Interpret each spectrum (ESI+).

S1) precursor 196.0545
**15-100%** 151.0331 [C7H7N2S+ (loss of CH3NO)] 179.0270 [C8H7N2OS+ (loss of NH3)] 131.0600 [C8H7N2+ (loss of H3NOS)] 149.0185 147.0563 [C8H7N2O+ (loss of H3NS)] 135.0527
**0-15%** 161.0166 [C8H5N2S+ (loss of H2O + NH3)] 134.0073 107.0516 124.0234 119.0604 [C7H7N2+ (loss of CH3NOS)] 117.0452 [C7H5N2+ (loss of CH5NOS)] 180.0332 146.0491
Call: Ion C8H10N3OS+, likely [M+H]+ of C8H9N3OS; structure open. Estimated probability 0.73. RT = 2.7 min

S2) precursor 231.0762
**15-100%** 128.0494 [C9H6N+] 146.0613
**0-15%** 185.0713 [C11H9N2O+ (loss of CH2O2)] 129.0533 156.0446 [C10H6NO+ (loss of C2H5NO2)] 117.0742 147.0627 174.0536
Call: Ion C12H11N2O3+, likely [M+H]+ of C12H10N2O3; structure open. This spectrum alone may not be enough to confirm it. Estimated probability 0.70. RT = 3.8 min.
Structure candidates for C12H10N2O3 [M+H]+, most likely first: 2-(quinoline-2-carbonylamino)acetic acid, O=C(O)CNC(=O)c1ccc2ccccc2n1 (35%); 2-(isoquinoline-1-carbonylamino)acetic acid, O=C(O)CNC(=O)c1nccc2ccccc12 (in silico) (3%); something else (62%)

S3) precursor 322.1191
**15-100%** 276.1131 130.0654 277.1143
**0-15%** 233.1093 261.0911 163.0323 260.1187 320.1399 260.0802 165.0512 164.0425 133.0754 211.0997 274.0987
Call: Mass differences fit CH2O2 to 276.1131. Fragments with one fitting formula: 130.0654 C9H8N+. Commonly read as 130.0654 (indole methylene), though other structures fit. Candidate ion formulas, none certain: C18H16N3O3+ (42% of fragment height). RT = 4.6 min

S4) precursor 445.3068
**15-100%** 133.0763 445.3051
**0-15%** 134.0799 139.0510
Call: Fragments with one fitting formula: 139.0510 C6H7N2O2+, 133.0763 C8H9N2+. RT = 5.1 min

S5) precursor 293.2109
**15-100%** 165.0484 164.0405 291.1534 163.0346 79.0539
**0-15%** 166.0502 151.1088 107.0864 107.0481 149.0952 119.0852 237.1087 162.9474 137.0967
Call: Composition C18H29O3+; not identified further. A better scan would help confirm this. Some main peaks are unassigned, so the spectrum may be mixed. RT = 5.4 min

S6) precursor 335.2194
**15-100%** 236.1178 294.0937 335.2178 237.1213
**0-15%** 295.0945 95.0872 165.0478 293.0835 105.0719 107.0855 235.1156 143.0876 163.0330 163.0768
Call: Best ion formula, uncertain: C18H32NaO4+. A better scan would help confirm this. RT = 5.9 min

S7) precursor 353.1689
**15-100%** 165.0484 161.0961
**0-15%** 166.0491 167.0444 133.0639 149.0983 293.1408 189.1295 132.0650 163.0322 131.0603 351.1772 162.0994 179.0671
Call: Candidate ion formulas, none certain: C21H25N2OS+ (46% of fragment height). RT = 6.1 min

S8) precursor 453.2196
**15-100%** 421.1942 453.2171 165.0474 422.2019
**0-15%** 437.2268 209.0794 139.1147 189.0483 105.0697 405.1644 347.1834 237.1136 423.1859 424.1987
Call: Mass differences fit CH4O to 421.1942. Fragments with one fitting formula: 105.0697 C8H9+. RT = 6.5 min

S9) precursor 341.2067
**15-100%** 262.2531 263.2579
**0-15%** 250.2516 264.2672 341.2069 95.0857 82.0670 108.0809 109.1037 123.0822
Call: Fragments with one fitting formula: 108.0809 C7H10N+, 95.0857 C7H11+. RT = 6.5 min

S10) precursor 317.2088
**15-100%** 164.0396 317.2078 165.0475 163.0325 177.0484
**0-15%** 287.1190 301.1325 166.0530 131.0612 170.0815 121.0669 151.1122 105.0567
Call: Best ion formula, uncertain: C18H30NaO3+. A better scan would help confirm this. Some main peaks are unassigned, so the spectrum may be mixed. RT = 6.7 min

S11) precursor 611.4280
**15-100%** 317.2092 [C18H30NaO3+] 318.2119
Call: Best ion formula, uncertain: C36H60NaO6+. Estimated probability 0.72. RT = 6.7 min

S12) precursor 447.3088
**15-100%** 255.2117 [C19H27+] 273.2208 [C19H29O+] 165.0479 161.1319 [C12H17+] 274.2223 147.1173 [C11H15+] 159.1163 [C12H15+] 256.2151 173.1311
**0-15%** 419.1811 383.1548 133.1008 [C10H13+] 123.0818 365.1438
Call: Ion C27H43O5+, likely [M+H]+ of C27H42O5; structure open. A better scan would help confirm this. Estimated probability 0.73. RT = 6.9 min.
Structure candidates for C27H42O5 [M+H]+, most likely first: CC1COC2(OC3CC4C5CCC6CC(O)CCC6(C)C5CCC4(C)C3C2C)C(O)C1=O (7%); CC1C2C(CC3C4CCC5CC(O)CCC5(C)C4CCC32C)OC12CCC(C(=O)O)CO2 (in silico) (5%); something else (88%)

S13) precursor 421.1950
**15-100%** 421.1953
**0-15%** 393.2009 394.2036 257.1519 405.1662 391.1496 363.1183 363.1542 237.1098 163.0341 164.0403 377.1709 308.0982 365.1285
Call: Mass differences fit CO to 393.2009. RT = 8.4 min

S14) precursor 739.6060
**15-100%** 381.2972 [C21H42NaO4+] 382.2994
**0-15%** 381.1824 223.0951 337.1659 211.0907 411.1986 737.5000 251.1266 311.1387 419.2034 379.1721 385.1789 181.0857 [C10H13O3+]
Call: Composition C42H84NaO8+; not identified further. A better scan would help confirm this. Estimated probability 0.94. RT = 8.5 min

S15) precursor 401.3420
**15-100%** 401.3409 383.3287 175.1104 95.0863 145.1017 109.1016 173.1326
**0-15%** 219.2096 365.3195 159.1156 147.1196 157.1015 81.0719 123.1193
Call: Composition C27H45O2+; not identified further. A better scan would help confirm this. RT = 8.8 min

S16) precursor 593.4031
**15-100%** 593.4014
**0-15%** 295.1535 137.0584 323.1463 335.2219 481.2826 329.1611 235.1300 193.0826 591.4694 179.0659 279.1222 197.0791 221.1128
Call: Best ion formula, uncertain: C32H58NaO8+. RT = 9.3 min

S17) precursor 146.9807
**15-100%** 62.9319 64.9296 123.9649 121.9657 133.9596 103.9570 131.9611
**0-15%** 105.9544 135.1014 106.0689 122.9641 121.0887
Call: Likely inorganic or metal-containing ion. Estimated probability 0.80. RT = 12.2 min

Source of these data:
Organism: Ceratotherium simum simum
Mass spectrometer: maXis
Preparation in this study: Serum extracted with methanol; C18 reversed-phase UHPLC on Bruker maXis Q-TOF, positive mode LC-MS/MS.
Extract: methanol
Treatment: digested
Material: serum
Title: SD Zoo - Rhino serum - 2020
